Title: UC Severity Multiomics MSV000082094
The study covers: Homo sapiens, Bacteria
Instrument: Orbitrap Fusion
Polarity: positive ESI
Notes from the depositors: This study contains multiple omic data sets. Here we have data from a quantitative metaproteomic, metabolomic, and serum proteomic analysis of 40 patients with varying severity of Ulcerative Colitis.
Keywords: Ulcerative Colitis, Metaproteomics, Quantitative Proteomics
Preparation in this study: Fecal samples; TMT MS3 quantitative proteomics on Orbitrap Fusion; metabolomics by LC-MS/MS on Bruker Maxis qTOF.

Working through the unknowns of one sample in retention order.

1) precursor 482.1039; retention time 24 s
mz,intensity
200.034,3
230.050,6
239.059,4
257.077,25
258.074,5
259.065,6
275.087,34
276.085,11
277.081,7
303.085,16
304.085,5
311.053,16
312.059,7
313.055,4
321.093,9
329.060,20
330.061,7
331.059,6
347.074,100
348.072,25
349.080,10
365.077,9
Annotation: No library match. Candidate ion formulas, none certain: C16H24N3O12S+ (100% of fragment height).

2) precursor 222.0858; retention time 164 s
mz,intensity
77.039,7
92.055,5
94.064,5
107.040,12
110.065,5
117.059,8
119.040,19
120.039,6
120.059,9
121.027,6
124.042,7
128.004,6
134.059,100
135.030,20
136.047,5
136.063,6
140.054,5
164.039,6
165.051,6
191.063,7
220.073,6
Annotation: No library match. Candidate ion formulas, none certain: C10H12N3O3+ (47% of fragment height).

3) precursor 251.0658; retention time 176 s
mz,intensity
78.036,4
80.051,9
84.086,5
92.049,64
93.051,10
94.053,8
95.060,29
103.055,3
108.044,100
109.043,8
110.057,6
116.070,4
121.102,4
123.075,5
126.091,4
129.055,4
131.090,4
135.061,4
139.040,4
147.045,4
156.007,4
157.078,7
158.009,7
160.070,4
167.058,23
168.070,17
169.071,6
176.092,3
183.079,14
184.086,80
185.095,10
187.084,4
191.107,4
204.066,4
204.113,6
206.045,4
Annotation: Likely Sulfapyridine, Nc1ccc(S(=O)(=O)Nc2ccccn2)cc1 (C11H11N3O2S, [M+H]+). Likely class: Benzene and substituted derivatives. The selected precursor is its M+1 isotope peak. Estimated probability 0.90.

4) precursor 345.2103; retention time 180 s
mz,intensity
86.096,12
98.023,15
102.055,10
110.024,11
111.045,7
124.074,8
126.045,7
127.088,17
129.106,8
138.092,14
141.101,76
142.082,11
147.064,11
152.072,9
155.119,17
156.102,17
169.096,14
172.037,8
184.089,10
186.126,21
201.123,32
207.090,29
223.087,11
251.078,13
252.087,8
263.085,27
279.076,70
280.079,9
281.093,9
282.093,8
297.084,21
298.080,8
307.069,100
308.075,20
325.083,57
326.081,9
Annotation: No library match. Formula: undetermined. Low-mass fragments fit 111.045 C6H7O2+, 110.024 C5H4NO2+, 102.055 C4H8NO2+, 98.023 C4H4NO2+, 86.096 C5H12N+.

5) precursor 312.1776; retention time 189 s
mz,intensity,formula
84.081,8,C5H10N+
98.022,5,C4H4NO2+
102.060,5,
107.050,14,
109.077,5,
110.071,10,
111.078,10,
115.053,5,C9H7+
120.079,5,C8H10N+
123.040,7,
127.049,5,
128.041,5,
129.103,7,
130.064,15,C9H8N+
130.100,6,
137.070,6,
142.086,5,C7H12NO2+
150.054,6,C8H8NO2+
157.074,6,
167.069,100,C9H11O3+
168.073,9,
179.081,6,
181.047,5,
181.099,5,C14H13+
186.077,6,
190.041,6,
193.095,7,
206.096,7,
208.073,5,
230.077,6,
232.099,6,
234.091,5,
236.108,7,
239.099,5,
252.099,5,
272.066,6,
Annotation: Tentative composition C16H26NO5+. Estimated probability 0.52.

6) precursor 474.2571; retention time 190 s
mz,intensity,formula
84.088,3,
89.060,6,
122.065,3,
123.043,7,C7H7O2+
133.084,5,
138.091,4,C8H12NO+
148.116,3,
165.053,6,
182.076,4,
183.113,3,
184.105,4,
187.101,3,
199.072,4,
203.100,3,
204.070,3,
215.134,4,
217.082,7,C8H13N2O5+
221.077,6,C7H13N2O6+
221.131,16,C17H17+
222.112,100,C12H16NO3+
223.114,7,
236.128,6,C13H18NO3+
239.141,5,C17H19O+
245.074,5,C9H13N2O6+
292.202,7,C16H26N3O2+
293.182,10,
294.179,4,
299.103,11,C16H15N2O4+
310.221,3,
317.110,22,C16H17N2O5+
Annotation: Tentatively Di-dihydrocaffeoyl spermidine, O=C(CCc1ccc(O)c(O)c1)NCCCCNCCCNC(=O)CCc1ccc(O)c(O)c1 or a related isomer (C25H35N3O6, [M+H]+). Estimated probability 0.51.
Possible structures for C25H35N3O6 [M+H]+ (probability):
  Di-dihydrocaffeoyl spermidine, O=C(CCc1ccc(O)c(O)c1)NCCCCNCCCNC(=O)CCc1ccc(O)c(O)c1, p=0.37
  NCCCCN(CCCNC(=O)CCc1ccc(O)c(O)c1)C(=O)CCc1ccc(O)c(O)c1, p=0.06
  something else, p=0.57

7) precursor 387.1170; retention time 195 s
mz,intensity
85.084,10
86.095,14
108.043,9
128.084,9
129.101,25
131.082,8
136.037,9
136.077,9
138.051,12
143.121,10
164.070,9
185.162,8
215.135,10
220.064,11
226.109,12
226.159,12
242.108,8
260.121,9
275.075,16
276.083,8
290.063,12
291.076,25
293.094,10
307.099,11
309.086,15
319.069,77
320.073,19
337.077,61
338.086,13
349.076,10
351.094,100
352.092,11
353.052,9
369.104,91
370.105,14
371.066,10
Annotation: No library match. Candidate ion formulas, none certain: C19H19N2O7+ (82% of fragment height). Top candidate: [M+H]+ of C19H18N2O7. If C19H19N2O7+: peaks explained: 369.104 C19H17N2O6+, 351.094 C19H15N2O5+, 337.077 C18H13N2O5+, 319.069 C18H11N2O4+, 309.086 C17H13N2O4+, 293.094 C17H13N2O3+, 291.076 C17H11N2O3+, 290.063 C14H12NO6+, 276.083 C14H14NO5+, 164.070 C9H10NO2+, 131.082 C5H11N2O2+, 108.043 C6H6NO+, 86.095 C5H12N+. Losses from the precursor: 2 H2O to 351.094.

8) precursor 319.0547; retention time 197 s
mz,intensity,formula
108.047,5,
120.079,8,
122.990,3,
125.069,3,
131.066,4,
132.043,34,C8H6NO+
136.039,6,C7H6NO2+
136.074,5,
141.068,5,C11H9+
147.039,5,
159.054,13,C9H7N2O+
171.050,4,
172.041,7,
183.056,9,
187.046,19,
190.121,5,
195.050,6,
199.049,8,C11H7N2O2+
203.017,4,C7H7O7+
215.044,5,C11H7N2O3+
217.058,5,C11H9N2O3+
227.041,19,
229.031,3,
239.046,14,C13H7N2O3+ (loss of CH4O4)
240.041,4,
245.054,5,C12H9N2O4+ (loss of C2H2O3)
255.041,23,C13H7N2O4+ (loss of CH2O2 + H2O)
256.053,4,
257.107,3,
258.034,4,
283.032,100,
284.034,30,
285.045,4,
300.097,3,
301.046,25,C14H9N2O6+ (loss of H2O)
302.051,6,
Annotation: Tentative composition C14H11N2O7+. This scan alone may not settle the call. Estimated probability 0.71.

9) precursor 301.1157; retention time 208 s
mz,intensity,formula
84.079,5,C5H10N+
91.051,5,C2H7N2O2+
93.069,6,C7H9+
103.053,64,C8H7+
104.055,4,
105.070,3,
118.063,4,C8H8N+
120.080,100,C8H10N+
121.083,16,
124.078,5,
136.044,4,
136.073,3,
137.083,4,
Annotation: Tentative composition C16H17N2O4+. Estimated probability 0.65.
Possible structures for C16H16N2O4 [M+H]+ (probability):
  NC(Cc1ccccc1)C(=O)Nc1ccc(O)c(C(=O)O)c1 (in silico), p=0.15
  something else, p=0.85

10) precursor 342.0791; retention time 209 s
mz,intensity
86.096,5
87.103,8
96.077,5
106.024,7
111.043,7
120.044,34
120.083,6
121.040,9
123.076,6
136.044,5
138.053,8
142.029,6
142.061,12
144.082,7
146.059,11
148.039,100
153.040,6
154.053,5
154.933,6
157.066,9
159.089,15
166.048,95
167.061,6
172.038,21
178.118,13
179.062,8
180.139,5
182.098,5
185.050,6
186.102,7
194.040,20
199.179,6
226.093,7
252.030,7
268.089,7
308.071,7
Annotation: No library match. Formula: undetermined. Losses from the precursor: C6H8O6 to 166.048. Low-mass fragments fit 86.096 C5H12N+.

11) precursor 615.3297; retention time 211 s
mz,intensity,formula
86.099,12,
102.054,7,C4H8NO2+
116.069,10,C5H10NO2+
156.087,8,C5H10N5O+
157.096,13,C7H13N2O2+
163.080,8,
167.078,21,
173.125,10,
176.037,8,
185.091,27,C8H13N2O3+
189.089,15,
201.119,17,
202.122,10,C13H16NO+
203.140,8,
209.090,8,
215.137,10,C10H19N2O3+
217.079,9,
229.117,14,
229.152,20,
233.146,7,
245.030,7,
275.165,7,C17H23O3+
280.166,15,
286.177,7,
287.153,7,
297.112,8,
303.081,8,
308.155,7,C10H22N5O6+
314.174,12,C19H24NO3+
329.177,8,
385.115,10,C17H21O10+
387.224,30,
413.178,9,
414.195,7,C17H28N5O7+
613.341,100,
615.337,7,C27H47N6O10+ (precursor)
Annotation: Ion C27H47N6O10+, likely [M+H]+ of C27H46N6O10; structure open. Likely class: Polypeptides. This scan alone may not settle the call. Estimated probability 0.91.

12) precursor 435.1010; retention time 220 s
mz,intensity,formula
104.052,6,
120.045,16,C7H6NO+
122.032,6,
131.081,8,C5H11N2O2+
140.134,7,
148.039,74,C8H6NO2+
149.042,9,
152.039,11,
154.048,8,
162.019,7,
162.056,9,C9H8NO2+
166.048,100,C8H8NO3+
167.052,7,
180.034,6,
180.100,8,C10H14NO2+
188.034,15,C10H6NO3+
200.145,6,
201.090,9,C13H13O2+
207.105,6,
212.055,8,C9H10NO5+
217.084,8,C13H13O3+
224.055,24,C10H10NO5+
225.056,14,
236.057,7,
237.075,7,C12H13O5+
255.074,14,C14H11N2O3+
270.058,7,C11H12NO7+
283.069,45,C15H11N2O4+
284.075,9,
291.064,8,C18H11O4+
348.121,12,
365.147,7,
371.085,6,C18H15N2O7+ (loss of CH2O2 + H2O)
400.065,13,C19H14NO9+ (loss of H2O + NH3)
400.097,7,
418.098,7,
Annotation: Tentative composition C19H19N2O10+. Estimated probability 0.78.

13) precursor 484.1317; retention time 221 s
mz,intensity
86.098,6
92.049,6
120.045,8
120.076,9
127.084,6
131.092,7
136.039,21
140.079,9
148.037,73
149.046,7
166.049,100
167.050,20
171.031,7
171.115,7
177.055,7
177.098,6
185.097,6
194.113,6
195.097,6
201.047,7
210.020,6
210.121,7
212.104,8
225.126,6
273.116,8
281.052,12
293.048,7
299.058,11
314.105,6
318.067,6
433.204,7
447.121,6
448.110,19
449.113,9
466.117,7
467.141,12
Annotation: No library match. Formula: undetermined. Losses from the precursor: 2 H2O to 448.110, C8H13NO5 to 281.052.

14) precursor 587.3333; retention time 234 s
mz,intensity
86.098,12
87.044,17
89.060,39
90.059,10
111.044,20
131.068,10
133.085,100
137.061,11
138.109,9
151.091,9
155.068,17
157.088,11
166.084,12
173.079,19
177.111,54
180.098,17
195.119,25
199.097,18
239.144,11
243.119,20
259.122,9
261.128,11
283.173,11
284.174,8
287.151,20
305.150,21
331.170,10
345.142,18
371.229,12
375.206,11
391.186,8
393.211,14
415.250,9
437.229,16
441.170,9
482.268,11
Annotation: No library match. Formula: undetermined. Low-mass fragments fit 89.060 C4H9O2+, 87.044 C4H7O2+, 86.098 C5H12N+.

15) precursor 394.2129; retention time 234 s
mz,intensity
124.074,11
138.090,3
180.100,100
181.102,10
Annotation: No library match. Candidate ion formulas, none certain: C21H33NO4P+ (96% of fragment height).

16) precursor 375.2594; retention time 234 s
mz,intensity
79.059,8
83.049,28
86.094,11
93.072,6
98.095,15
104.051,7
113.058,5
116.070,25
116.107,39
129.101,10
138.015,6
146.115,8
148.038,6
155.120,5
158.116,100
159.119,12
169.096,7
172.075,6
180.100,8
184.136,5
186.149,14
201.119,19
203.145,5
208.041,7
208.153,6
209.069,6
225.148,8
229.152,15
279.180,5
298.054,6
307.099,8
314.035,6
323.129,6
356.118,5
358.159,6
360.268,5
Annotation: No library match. Formula: undetermined. Low-mass fragments fit 116.070 C5H10NO2+, 98.095 C6H12N+.
